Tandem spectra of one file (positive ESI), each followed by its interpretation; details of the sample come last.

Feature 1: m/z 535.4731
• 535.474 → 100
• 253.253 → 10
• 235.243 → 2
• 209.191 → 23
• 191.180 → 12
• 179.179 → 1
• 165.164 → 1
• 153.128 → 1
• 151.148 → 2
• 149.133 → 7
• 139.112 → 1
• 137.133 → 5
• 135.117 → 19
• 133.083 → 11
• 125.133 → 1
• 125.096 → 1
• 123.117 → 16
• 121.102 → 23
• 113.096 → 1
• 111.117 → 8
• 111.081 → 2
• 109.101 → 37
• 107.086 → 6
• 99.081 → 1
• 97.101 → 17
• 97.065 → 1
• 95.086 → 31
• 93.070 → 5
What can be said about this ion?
Ion formula probably C34H63O4+. Eluted at 821 s.
Annotated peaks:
- 93.070: C7H9+
- 95.086: C7H11+
- 97.101: C7H13+
- 107.086: C8H11+
- 109.101: C8H13+
- 111.081: C7H11O+
- 111.117: C8H15+
- 121.102: C9H13+
- 123.117: C9H15+
- 135.117: C10H15+
- 137.133: C10H17+
- 149.133: C11H17+
- 151.148: C11H19+
- 191.180: C14H23+
- 209.191: C14H25O+
- 235.243: C17H31+
- 253.253: C17H33O+
- 535.474: precursor

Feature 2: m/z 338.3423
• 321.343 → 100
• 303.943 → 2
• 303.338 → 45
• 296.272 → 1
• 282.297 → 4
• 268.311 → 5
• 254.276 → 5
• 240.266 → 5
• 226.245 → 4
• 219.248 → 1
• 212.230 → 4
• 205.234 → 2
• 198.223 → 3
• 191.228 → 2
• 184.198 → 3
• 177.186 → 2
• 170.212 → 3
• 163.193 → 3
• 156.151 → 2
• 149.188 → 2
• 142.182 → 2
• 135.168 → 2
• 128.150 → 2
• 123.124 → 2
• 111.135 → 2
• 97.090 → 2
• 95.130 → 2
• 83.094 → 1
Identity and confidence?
Ion formula probably C22H44NO+. Much of the strong signal is not assigned to this ion. Eluted at 831 s.

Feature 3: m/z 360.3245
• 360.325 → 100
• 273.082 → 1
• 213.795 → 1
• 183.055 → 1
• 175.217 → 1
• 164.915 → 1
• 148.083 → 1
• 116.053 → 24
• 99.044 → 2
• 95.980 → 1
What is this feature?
Ion formula probably C22H43NNaO+. This ion alone may not settle the call. Eluted at 835 s.

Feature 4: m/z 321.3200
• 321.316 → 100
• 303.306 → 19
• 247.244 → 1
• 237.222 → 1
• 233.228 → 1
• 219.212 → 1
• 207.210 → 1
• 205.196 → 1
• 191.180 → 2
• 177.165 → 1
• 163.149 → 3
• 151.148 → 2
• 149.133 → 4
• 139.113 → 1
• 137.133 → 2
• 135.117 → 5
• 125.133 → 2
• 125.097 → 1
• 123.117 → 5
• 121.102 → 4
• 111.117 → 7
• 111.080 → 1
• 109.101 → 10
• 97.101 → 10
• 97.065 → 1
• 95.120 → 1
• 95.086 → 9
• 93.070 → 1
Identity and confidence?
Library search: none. Formula: undetermined. Low-mass fragments fit 121.102 C9H13+, 111.117 C8H15+, 109.101 C8H13+, 97.101 C7H13+, 95.086 C7H11+, 93.070 C7H9+. Eluted at 836 s.

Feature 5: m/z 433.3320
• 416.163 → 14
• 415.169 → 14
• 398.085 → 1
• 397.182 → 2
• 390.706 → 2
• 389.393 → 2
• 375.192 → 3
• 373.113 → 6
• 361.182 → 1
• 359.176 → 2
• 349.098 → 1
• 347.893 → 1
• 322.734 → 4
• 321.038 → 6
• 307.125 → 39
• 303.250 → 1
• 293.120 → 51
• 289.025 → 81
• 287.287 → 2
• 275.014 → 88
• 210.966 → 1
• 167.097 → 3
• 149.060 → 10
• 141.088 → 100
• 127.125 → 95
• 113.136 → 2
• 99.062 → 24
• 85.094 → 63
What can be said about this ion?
Ion formula probably C27H45O4+. A better scan would help confirm this. Much of the strong signal is not assigned to this ion. Eluted at 837 s.

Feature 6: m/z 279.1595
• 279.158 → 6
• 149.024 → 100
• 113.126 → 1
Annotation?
Likely formula C16H22O4 ([M+H]+, ion C16H23O4+). A better scan would help confirm this. Eluted at 844 s.
Annotated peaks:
- 149.024: C8H5O3+ (loss of C8H18O)
- 279.158: precursor
Possible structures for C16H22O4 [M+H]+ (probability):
- 33% Dibutyl phthalate, CCCCOC(=O)c1ccccc1C(=O)OCCCC
- 6% Octyl hydrogen phthalate, CCCCCCCCOC(=O)c1ccccc1C(=O)O
- 6% Diisobutyl phthalate, CC(C)COC(=O)c1ccccc1C(=O)OCC(C)C
- 55% not listed

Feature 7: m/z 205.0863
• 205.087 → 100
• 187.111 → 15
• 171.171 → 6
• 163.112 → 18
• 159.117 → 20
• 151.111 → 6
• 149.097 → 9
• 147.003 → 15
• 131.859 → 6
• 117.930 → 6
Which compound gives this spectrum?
Ion formula probably C12H13O3+. A better scan would help confirm this. Eluted at 846 s.

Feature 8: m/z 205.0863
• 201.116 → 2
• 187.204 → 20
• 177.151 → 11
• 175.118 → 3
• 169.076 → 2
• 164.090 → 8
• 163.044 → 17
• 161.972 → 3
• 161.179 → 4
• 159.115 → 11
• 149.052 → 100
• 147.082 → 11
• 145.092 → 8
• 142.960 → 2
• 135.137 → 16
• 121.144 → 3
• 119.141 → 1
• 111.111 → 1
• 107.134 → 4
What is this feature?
Ion formula probably C12H13O3+. A better scan would help confirm this. Much of the strong signal is not assigned to this ion. Eluted at 847 s.

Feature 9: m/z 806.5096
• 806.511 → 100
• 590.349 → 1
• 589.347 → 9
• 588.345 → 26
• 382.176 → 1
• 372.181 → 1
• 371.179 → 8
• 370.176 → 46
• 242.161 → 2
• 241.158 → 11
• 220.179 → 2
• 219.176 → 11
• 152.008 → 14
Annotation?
[M+Na]+ of C48H69N3O6; a weak lead is CC(C)Cc1cc(Cn2c(=O)n(Cc3cc(CC(C)C)c(O)c(C(C)(C)C)c3)c(=O)n(Cc3cc(CC(C)C)c(O)c(C(C)(C)C)c3)c2=O)cc(C(C)(C)C)c1O or something close to it. Likely class: Benzene and substituted derivatives. Eluted at 850 s.
Annotated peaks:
- 152.008: C3H3N3NaO3+
- 219.176: C15H23O+
- 806.511: precursor
Possible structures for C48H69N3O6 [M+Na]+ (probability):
- 30% Irganox 3114, CC(C)(C)c1cc(Cn2c(=O)n(Cc3cc(C(C)(C)C)c(O)c(C(C)(C)C)c3)c(=O)n(Cc3cc(C(C)(C)C)c(O)c(C(C)(C)C)c3)c2=O)cc(C(C)(C)C)c1O
- 3% CC(C)Cc1cc(Cn2c(=O)n(Cc3cc(CC(C)C)c(O)c(C(C)(C)C)c3)c(=O)n(Cc3cc(CC(C)C)c(O)c(C(C)(C)C)c3)c2=O)cc(C(C)(C)C)c1O
- 67% not listed

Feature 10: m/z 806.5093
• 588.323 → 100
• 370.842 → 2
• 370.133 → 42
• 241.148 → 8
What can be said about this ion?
Likely formula C48H69N3O6 ([M+Na]+, ion C48H69N3NaO6+). Likely class: Benzene and substituted derivatives. A better scan would help confirm this. Eluted at 858 s.
Annotated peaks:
- 588.323: C36H43N3NaO3+
Possible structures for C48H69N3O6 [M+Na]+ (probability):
- 30% Irganox 3114, CC(C)(C)c1cc(Cn2c(=O)n(Cc3cc(C(C)(C)C)c(O)c(C(C)(C)C)c3)c(=O)n(Cc3cc(C(C)(C)C)c(O)c(C(C)(C)C)c3)c2=O)cc(C(C)(C)C)c1O
- 70% not listed

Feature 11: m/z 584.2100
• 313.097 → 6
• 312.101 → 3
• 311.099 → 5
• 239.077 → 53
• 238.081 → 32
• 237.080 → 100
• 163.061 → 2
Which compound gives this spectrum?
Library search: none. Ranked ion formulas (unconfirmed): C28H35NNaO11+ 0.33. Eluted at 859 s.

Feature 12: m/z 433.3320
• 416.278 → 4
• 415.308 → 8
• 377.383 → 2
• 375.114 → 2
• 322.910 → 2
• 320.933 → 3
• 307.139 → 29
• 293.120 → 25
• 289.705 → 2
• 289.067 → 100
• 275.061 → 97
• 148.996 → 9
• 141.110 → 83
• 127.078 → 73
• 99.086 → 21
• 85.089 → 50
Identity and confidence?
Ion formula probably C27H45O4+. A better scan would help confirm this. Much of the strong signal is not assigned to this ion. Eluted at 860 s.

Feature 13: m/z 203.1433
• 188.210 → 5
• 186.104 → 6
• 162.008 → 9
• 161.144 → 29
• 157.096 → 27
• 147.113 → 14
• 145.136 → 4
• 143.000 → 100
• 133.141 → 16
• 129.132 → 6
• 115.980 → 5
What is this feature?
Ion formula probably C14H19O+. A better scan would help confirm this. Much of the strong signal is not assigned to this ion. Eluted at 864 s.

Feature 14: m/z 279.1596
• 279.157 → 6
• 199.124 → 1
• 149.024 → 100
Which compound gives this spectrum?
Likely formula C16H22O4 ([M+H]+, ion C16H23O4+). Likely class: Benzene and substituted derivatives. A better scan would help confirm this. Eluted at 866 s.
Annotated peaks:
- 149.024: C8H5O3+ (loss of C8H18O)
- 279.157: precursor
Possible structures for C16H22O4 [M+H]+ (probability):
- 30% Dibutyl phthalate, CCCCOC(=O)c1ccccc1C(=O)OCCCC
- 11% MEHP, CCCCC(CC)COC(=O)c1ccccc1C(=O)O
- 7% Octyl hydrogen phthalate, CCCCCCCCOC(=O)c1ccccc1C(=O)O
- 6% Diisobutyl phthalate, CC(C)COC(=O)c1ccccc1C(=O)OCC(C)C
- 46% not listed

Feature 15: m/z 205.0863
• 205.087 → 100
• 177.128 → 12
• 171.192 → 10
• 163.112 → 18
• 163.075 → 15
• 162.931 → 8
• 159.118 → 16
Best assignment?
Ion formula probably C12H13O3+. A better scan would help confirm this. Eluted at 867 s.

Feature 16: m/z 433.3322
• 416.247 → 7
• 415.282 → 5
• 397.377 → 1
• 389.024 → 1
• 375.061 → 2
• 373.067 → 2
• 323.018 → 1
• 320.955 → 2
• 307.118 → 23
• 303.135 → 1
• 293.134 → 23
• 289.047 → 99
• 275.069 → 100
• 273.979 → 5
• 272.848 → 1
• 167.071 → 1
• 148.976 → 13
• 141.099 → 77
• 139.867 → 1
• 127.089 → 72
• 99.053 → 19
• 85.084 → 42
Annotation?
Ion formula probably C27H45O4+. A better scan would help confirm this. Much of the strong signal is not assigned to this ion. Eluted at 870 s.

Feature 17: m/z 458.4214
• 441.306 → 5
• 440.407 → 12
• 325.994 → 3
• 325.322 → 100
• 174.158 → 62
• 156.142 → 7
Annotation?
Ion formula probably C27H56NO4+. A better scan would help confirm this. Eluted at 873 s.

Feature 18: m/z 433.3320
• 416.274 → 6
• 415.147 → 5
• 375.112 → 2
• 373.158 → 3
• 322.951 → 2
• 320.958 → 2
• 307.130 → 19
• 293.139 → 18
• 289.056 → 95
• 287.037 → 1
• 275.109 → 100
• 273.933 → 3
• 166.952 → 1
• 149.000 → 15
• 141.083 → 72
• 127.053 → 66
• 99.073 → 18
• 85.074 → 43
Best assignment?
Ion formula probably C27H45O4+. A better scan would help confirm this. Much of the strong signal is not assigned to this ion. Eluted at 878 s.

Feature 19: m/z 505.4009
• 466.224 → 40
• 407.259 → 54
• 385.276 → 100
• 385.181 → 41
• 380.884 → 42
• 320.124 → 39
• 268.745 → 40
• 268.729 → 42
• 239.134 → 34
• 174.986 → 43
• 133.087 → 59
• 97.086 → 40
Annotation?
Ion formula probably C30H53N2O4+. A better scan would help confirm this. Eluted at 878 s.

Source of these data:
Instrument: LTQ Velos ETD
Run type: pooled QC
Method: LC-MS/MS lipidomics, positive mode
Title: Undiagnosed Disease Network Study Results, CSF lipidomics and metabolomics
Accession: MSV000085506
